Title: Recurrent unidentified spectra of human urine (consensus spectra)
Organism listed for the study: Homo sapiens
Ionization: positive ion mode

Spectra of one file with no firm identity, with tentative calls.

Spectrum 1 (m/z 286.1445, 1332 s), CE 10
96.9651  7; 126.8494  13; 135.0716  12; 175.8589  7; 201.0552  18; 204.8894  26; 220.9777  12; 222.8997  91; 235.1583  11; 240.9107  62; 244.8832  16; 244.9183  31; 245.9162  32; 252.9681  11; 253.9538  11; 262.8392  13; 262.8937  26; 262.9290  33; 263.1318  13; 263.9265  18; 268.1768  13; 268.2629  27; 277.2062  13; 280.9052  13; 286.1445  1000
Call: Ion formula C17H20NO3+; adduct and structure open. A better scan would help confirm this.

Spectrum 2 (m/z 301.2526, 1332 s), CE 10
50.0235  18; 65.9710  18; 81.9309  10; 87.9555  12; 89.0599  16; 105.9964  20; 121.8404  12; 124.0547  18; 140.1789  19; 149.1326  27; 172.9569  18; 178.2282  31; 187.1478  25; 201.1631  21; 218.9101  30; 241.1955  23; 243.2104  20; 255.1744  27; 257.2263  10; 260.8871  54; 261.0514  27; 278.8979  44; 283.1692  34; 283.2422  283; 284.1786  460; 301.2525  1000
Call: Mass differences fit H2O to 283.2422. Low-mass fragments fit 149.1326 C11H17+. No formula scored well. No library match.

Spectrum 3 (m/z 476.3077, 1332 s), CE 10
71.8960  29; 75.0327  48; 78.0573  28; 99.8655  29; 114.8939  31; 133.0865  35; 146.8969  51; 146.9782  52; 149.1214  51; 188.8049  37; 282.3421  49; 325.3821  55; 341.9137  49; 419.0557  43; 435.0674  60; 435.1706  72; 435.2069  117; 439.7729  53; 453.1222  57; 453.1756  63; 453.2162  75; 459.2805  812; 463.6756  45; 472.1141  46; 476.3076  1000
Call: Mass differences fit NH3 to 459.2805. Candidate ion formulas, none certain: C30H39FN3O+ (21% of fragment height). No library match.

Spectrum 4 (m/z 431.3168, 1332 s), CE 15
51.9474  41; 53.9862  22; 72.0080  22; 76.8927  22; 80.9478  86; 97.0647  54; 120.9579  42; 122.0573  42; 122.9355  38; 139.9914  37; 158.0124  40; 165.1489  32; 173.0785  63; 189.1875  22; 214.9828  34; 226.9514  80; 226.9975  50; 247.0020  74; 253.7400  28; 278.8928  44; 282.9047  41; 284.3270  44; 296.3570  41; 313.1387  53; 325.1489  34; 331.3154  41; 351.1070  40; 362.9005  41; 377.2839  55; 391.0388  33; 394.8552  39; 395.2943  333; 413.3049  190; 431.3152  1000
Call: Candidate ion formulas, none certain: C27H43O4+ (33% of fragment height). Assuming C27H43O4+: main product ions: 413.3049 C27H41O3+, 395.2943 C27H39O2+, 377.2839 C27H37O+, 97.0647 C6H9O+. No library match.

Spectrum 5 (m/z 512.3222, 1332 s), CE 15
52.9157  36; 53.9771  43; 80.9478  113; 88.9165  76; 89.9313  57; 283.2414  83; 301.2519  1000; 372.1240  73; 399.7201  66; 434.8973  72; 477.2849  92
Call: Ion formula probably C27H46NO8+. Another ion of the same compound would help confirm this.

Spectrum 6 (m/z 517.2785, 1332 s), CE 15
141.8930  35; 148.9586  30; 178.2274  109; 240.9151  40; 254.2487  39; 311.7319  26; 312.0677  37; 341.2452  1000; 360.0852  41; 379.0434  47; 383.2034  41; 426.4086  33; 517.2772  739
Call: Ion formula C27H42NaO8+; adduct and structure open. A better scan would help confirm this.
Peak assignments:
341.2452 C21H34NaO2+
517.2772 C27H42NaO8+ (precursor)

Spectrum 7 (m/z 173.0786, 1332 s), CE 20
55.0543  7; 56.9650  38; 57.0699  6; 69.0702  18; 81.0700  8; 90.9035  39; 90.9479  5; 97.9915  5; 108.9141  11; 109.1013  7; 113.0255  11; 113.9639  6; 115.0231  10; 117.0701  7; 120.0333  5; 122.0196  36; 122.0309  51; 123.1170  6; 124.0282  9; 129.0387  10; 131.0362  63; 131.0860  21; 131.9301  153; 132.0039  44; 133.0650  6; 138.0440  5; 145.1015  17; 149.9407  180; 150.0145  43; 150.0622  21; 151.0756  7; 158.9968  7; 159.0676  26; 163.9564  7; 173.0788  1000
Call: Ion formula C6H14NaO4+; adduct and structure open. Another ion of the same compound would help confirm this.

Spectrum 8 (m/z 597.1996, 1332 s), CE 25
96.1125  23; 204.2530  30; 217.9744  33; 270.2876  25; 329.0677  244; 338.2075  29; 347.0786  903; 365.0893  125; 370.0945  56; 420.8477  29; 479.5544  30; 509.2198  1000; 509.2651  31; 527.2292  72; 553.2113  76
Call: Candidate ion formulas, none certain: C26H40NaO10P2+ (73% of fragment height); C27H34N4NaO8S+ (70% of fragment height). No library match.
